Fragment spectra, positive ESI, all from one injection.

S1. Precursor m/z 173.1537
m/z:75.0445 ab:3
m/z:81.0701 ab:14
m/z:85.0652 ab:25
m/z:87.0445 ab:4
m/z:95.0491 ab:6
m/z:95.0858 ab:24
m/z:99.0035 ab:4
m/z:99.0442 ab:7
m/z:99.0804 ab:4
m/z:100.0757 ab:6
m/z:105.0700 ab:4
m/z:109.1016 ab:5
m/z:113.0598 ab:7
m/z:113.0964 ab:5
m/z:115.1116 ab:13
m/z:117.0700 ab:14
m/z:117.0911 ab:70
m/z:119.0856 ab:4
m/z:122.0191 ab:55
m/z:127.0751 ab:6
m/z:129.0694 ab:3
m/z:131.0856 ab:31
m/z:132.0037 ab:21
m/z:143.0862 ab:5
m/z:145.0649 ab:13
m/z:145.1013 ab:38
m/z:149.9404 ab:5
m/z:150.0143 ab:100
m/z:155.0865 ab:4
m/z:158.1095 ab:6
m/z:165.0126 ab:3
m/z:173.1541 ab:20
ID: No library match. No confident formula. By mass alone: 117.0911 C6H13O2+, 113.0964 C7H13O+, 100.0757 C5H10NO+, 85.0652 C5H9O+. tR 414 s.

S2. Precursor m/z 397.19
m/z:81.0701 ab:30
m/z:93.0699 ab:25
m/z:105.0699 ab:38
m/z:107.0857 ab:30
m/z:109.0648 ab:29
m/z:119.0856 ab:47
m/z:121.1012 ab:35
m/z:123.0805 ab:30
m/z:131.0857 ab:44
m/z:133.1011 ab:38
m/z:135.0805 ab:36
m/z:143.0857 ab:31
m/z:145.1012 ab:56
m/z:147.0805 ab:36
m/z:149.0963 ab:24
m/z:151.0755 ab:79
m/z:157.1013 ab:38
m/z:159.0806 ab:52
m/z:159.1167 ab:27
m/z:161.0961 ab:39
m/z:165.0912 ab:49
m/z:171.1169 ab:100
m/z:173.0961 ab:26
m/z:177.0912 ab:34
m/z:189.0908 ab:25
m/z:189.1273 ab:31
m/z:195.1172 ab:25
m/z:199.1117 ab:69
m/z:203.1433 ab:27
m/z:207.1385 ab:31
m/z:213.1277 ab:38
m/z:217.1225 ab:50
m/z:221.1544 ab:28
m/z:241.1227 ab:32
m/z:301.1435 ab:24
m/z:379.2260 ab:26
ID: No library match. No confident formula. By mass alone: 171.1169 C13H15+, 159.1167 C12H15+, 157.1013 C12H13+, 149.0963 C10H13O+, 145.1012 C11H13+, 143.0857 C11H11+, 135.0805 C9H11O+, 133.1011 C10H13+, 131.0857 C10H11+, 123.0805 C8H11O+, 121.1012 C9H13+, 119.0856 C9H11+, 109.0648 C7H9O+, 107.0857 C8H11+, 105.0699 C8H9+, 93.0699 C7H9+, 81.0701 C6H9+. tR 421 s.

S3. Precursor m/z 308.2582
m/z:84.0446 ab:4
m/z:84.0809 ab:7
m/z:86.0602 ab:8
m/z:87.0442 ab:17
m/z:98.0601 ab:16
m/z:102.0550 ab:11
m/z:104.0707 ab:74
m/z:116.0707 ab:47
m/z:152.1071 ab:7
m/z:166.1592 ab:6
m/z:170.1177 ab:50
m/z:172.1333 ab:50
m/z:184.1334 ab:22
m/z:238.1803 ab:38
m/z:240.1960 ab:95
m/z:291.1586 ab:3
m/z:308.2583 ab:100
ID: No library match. No confident formula. By mass alone: 172.1333 C9H18NO2+, 170.1177 C9H16NO2+, 166.1592 C11H20N+, 152.1071 C9H14NO+, 116.0707 C5H10NO2+, 104.0707 C4H10NO2+, 102.0550 C4H8NO2+, 98.0601 C5H8NO+, 87.0442 C4H7O2+, 86.0602 C4H8NO+, 84.0809 C5H10N+. tR 419 s.

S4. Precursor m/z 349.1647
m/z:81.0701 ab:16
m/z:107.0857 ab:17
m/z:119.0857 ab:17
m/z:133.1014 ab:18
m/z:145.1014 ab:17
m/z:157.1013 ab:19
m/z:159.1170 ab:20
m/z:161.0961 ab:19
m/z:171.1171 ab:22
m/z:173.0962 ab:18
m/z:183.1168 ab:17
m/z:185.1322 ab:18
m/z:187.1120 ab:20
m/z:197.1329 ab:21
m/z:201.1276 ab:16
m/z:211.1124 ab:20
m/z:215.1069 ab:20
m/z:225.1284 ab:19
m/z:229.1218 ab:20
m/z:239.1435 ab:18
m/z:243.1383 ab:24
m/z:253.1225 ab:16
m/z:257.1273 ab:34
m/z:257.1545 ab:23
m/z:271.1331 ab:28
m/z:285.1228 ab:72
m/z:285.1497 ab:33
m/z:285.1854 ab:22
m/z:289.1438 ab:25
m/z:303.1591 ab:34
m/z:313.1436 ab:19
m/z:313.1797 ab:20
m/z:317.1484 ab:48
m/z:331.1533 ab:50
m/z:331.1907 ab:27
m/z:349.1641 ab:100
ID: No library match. No confident formula. By mass alone: 171.1171 C13H15+, 159.1170 C12H15+, 157.1013 C12H13+, 145.1014 C11H13+, 133.1014 C10H13+, 119.0857 C9H11+, 107.0857 C8H11+, 81.0701 C6H9+. tR 418 s.

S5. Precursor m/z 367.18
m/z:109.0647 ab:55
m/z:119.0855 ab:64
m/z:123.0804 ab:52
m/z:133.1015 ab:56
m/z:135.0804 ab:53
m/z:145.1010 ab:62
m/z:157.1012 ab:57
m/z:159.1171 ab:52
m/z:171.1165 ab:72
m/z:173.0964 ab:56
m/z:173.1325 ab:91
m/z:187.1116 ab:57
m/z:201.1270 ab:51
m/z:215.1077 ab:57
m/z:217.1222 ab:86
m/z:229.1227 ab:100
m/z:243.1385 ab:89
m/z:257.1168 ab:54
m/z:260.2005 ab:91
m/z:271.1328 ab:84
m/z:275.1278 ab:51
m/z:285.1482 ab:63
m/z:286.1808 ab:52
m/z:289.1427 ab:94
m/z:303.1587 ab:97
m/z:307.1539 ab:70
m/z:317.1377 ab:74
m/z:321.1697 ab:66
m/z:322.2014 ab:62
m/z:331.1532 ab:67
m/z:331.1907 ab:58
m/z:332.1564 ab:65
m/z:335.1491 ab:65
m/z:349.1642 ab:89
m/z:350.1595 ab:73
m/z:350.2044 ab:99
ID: Reads as calcium adduct ion (CaC18H31O5+). tR 421 s.

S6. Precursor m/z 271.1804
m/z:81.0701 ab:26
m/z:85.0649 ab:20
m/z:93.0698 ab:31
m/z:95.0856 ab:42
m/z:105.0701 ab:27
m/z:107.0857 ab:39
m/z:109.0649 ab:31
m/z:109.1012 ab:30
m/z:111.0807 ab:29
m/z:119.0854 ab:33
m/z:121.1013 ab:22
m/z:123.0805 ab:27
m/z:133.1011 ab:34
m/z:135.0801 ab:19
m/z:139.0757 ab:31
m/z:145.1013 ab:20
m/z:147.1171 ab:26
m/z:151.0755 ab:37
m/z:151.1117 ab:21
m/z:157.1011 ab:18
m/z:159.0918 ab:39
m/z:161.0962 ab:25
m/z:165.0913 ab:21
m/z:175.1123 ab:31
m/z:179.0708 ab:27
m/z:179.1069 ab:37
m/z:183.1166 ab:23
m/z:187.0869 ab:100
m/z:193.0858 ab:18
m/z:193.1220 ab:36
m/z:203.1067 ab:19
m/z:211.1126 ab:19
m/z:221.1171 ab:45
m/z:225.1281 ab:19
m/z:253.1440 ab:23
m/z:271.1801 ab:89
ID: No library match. No confident formula. By mass alone: 159.0918 C10H11N2+, 157.1011 C12H13+, 151.1117 C10H15O+, 147.1171 C11H15+, 145.1013 C11H13+, 133.1011 C10H13+, 123.0805 C8H11O+, 121.1013 C9H13+, 119.0854 C9H11+, 111.0807 C7H11O+, 109.1012 C8H13+, 109.0649 C7H9O+, 107.0857 C8H11+, 105.0701 C8H9+, 95.0856 C7H11+, 93.0698 C7H9+, 85.0649 C5H9O+, 81.0701 C6H9+. Often a marker: 159.0918 (tryptophan immonium); isomers are possible. tR 421 s.

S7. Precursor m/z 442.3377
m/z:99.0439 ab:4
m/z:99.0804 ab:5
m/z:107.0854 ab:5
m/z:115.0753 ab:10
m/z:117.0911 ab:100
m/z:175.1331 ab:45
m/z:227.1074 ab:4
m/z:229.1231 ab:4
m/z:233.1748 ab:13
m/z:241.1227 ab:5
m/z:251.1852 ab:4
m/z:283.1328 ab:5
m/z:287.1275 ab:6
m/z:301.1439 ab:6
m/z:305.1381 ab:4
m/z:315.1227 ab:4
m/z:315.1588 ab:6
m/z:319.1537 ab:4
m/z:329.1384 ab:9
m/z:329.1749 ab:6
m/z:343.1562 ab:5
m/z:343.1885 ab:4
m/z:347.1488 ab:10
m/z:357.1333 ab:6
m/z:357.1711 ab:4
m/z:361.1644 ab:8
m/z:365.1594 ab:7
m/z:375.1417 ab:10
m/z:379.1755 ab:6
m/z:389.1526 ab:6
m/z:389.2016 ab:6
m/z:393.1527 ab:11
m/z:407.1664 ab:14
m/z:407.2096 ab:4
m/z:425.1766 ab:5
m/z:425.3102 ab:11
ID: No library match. No confident formula. By mass alone: 117.0911 C6H13O2+, 115.0753 C6H11O2+. tR 420 s.

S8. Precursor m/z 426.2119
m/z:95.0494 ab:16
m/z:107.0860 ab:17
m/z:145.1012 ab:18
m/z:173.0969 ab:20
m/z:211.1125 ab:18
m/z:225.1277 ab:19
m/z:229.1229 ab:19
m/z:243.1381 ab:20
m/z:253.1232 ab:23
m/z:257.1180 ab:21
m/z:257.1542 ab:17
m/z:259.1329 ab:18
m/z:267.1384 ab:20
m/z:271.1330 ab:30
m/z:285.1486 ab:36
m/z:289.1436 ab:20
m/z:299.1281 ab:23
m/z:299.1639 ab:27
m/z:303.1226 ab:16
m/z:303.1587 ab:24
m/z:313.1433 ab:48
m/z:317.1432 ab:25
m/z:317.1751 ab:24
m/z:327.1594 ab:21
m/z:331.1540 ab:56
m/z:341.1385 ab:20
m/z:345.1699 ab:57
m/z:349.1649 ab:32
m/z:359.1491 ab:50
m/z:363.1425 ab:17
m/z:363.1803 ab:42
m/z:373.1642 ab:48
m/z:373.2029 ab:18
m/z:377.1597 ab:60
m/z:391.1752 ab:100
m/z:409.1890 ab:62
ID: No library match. No confident formula. By mass alone: 145.1012 C11H13+, 107.0860 C8H11+, 95.0494 C6H7O+. tR 418 s.

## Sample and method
Source given for the study: environmental samples
MS platform: Q Exactive
Preparation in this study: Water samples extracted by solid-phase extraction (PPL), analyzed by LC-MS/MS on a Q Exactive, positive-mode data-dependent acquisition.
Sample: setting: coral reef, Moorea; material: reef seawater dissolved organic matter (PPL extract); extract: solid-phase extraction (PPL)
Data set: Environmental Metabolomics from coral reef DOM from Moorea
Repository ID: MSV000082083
